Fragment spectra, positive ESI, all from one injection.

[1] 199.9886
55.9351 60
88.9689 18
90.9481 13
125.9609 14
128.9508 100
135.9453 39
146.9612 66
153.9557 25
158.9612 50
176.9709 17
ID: Likely inorganic or metal-containing ion. Confidence 0.80. Observed at 135 s.

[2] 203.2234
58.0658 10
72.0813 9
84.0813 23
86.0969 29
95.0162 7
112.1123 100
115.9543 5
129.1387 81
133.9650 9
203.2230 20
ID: [M+H]+ of C10H26N4; best candidate, uncertain: Spermine, NCCCNCCCCNCCCN. Class: Organonitrogen compounds. Confidence 0.55. Observed at 125 s.
Peaks: m/z 58.0658 C3H8N+; m/z 72.0813 C4H10N+; m/z 84.0813 C5H10N+; m/z 86.0969 C5H12N+; m/z 129.1387 C7H17N2+ (C3H10N2 lost); m/z 203.2230 precursor
Candidates for C10H26N4 [M+H]+, with the chance of each: 0.55 Spermine, NCCCNCCCCNCCCN; 0.45 something else

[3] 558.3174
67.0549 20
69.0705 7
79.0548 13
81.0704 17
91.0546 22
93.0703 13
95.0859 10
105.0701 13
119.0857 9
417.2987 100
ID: Ion formula C28H49NO8P+; adduct and structure open. Observed at 180 s.

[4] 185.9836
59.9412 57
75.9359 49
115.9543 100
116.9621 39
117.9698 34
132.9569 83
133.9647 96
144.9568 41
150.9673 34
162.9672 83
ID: Likely inorganic or metal-containing ion. Confidence 0.80. Observed at 123 s.

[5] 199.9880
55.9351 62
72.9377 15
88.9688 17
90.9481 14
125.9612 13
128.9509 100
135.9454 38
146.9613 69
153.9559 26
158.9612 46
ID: Likely inorganic or metal-containing ion. Confidence 0.80. Observed at 123 s.

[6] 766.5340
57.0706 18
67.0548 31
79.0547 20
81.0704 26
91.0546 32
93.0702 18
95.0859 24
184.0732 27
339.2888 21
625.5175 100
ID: Ion formula C43H77NO8P+; adduct and structure open. Class: Glycerophospholipids. Confidence 0.99. Observed at 191 s.
Peaks: m/z 57.0706 C4H9+; m/z 67.0548 C5H7+; m/z 79.0547 C6H7+; m/z 81.0704 C6H9+; m/z 91.0546 C7H7+; m/z 93.0702 C7H9+; m/z 95.0859 C7H11+; m/z 184.0732 C5H15NO4P+; m/z 339.2888 C21H39O3+

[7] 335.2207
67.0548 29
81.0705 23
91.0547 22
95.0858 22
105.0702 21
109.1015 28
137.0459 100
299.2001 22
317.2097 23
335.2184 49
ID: Ion formula C20H31O4+; adduct and structure open. Confidence 1.00. Observed at 158 s.
Peaks: m/z 67.0548 C5H7+; m/z 81.0705 C6H9+; m/z 91.0547 C7H7+; m/z 95.0858 C7H11+; m/z 105.0702 C8H9+; m/z 109.1015 C8H13+; m/z 299.2001 C20H27O2+ (2 H2O lost)
Candidates, with the chance of each: 0.10 Prostaglandin E2, CCCCCC(O)C=CC1C(O)CC(=O)C1CC=CCCCC(=O)O as [M+H-H2O]+; 0.03 CCCCC(O)C=CC1=C(CC=CCCCCC(=O)O)C(=O)CC1 as [M+H]+; 0.03 Prostaglandin J2, CCCCCC(O)C=CC1C(=O)C=CC1CC=CCCCC(=O)O as [M+H]+; 0.03 PGE2 1,15-lactone, CCCCCC1C=CC2C(O)CC(=O)C2CC=CCCCC(=O)O1 as [M+H]+; 0.81 something else

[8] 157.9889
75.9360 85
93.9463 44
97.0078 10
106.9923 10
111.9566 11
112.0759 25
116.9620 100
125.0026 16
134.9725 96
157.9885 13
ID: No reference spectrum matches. No formula scored well. Observed at 132 s.

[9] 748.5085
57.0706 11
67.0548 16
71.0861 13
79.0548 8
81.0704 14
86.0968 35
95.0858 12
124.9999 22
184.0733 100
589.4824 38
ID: Tentative composition C39H75NO10P+. Observed at 195 s.
Peaks: m/z 57.0706 C4H9+; m/z 67.0548 C5H7+; m/z 71.0861 C5H11+; m/z 79.0548 C6H7+; m/z 81.0704 C6H9+; m/z 86.0968 C5H12N+; m/z 95.0858 C7H11+; m/z 124.9999 C2H6O4P+; m/z 184.0733 C5H15NO4P+; m/z 589.4824 C37H65O5+

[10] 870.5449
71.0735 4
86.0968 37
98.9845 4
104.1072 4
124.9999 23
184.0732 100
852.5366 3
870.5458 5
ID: Tentative composition C46H81NO12P+. Class: Glycerophospholipids. Confidence 0.76. Observed at 185 s.
Peaks: m/z 86.0968 C5H12N+; m/z 98.9845 H4O4P+; m/z 124.9999 C2H6O4P+; m/z 184.0732 C5H15NO4P+; m/z 870.5458 precursor
Candidates, with the chance of each: 0.15 CCCCCC(O)C=CC1C(=O)CC(O)C1CCCCCCC(=O)OC(COC(=O)CCCCCCCCc1oc(CCC)c(C)c1C)COP(=O)(O)OCC[N+](C)(C)C as [M+H]+; 0.08 CCCCCC(O)C=CC1C(=O)CC(O)C1CCCCCCC(=O)OCC(COP(=O)(O)OCC[N+](C)(C)C)OC(=O)CCCCCCCCc1oc(CCC)c(C)c1C as [M+H]+; 0.03 CCC=CCC(C=CC1C2CC(OO2)C1CC=CCCCC(=O)OC(COC(=O)CCCCCCCC=CCCCCCCCC)COP(=O)([O-])OCC[N+](C)(C)C)OO as [M+H]+; 0.74 something else

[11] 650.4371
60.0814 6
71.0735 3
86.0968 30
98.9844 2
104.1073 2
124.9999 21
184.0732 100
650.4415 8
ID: Probably PC 25:1;O, C33H65NO9P, as [M]+. Confidence 0.70. Observed at 183 s.
Peaks: m/z 60.0814 C3H10N+; m/z 86.0968 C5H12N+; m/z 124.9999 C2H6O4P+; m/z 184.0732 C5H15NO4P+; m/z 650.4415 precursor

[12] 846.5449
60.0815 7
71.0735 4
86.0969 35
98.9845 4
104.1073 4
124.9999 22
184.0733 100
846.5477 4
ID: A weak lead: PC 36:4;O4, C44H80NO12P, [M+H]+. Confidence 0.51. Observed at 186 s.
Peaks: m/z 60.0815 C3H10N+; m/z 86.0969 C5H12N+; m/z 98.9845 H4O4P+; m/z 124.9999 C2H6O4P+; m/z 184.0733 C5H15NO4P+; m/z 846.5477 precursor

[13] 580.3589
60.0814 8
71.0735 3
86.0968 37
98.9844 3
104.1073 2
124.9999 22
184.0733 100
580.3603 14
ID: C28H55NO9P+; most likely C28H54NO9P as [M+H]+. No structure assigned. Class: Glycerophospholipids. Confidence 0.94. Observed at 177 s.
Peaks: m/z 60.0814 C3H10N+; m/z 86.0968 C5H12N+; m/z 124.9999 C2H6O4P+; m/z 184.0733 C5H15NO4P+; m/z 580.3603 precursor

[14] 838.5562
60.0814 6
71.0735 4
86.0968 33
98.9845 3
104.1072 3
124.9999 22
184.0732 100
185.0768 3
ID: Tentative composition C44H82NNaO10P+. This ion alone may not settle the call. Confidence 0.52. Observed at 192 s.
Peaks: m/z 60.0814 C3H10N+; m/z 86.0968 C5H12N+

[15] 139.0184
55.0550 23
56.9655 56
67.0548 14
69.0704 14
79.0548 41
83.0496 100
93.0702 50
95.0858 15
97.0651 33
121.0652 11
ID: Probably not a sample metabolite as such: calcium adduct ion, CaC4H7N2O+. This scan alone may not settle the call. Confidence 0.73. Observed at 136 s.

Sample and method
Source: Golden Syrian hamster
Acquired on: Q Exactive Plus
Study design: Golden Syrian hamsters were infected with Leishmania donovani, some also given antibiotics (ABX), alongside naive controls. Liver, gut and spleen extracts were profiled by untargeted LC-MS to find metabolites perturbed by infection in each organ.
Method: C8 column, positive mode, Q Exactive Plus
Material: liver
Health: infected with Leishmania donovani
Treatment: antibiotics
Project: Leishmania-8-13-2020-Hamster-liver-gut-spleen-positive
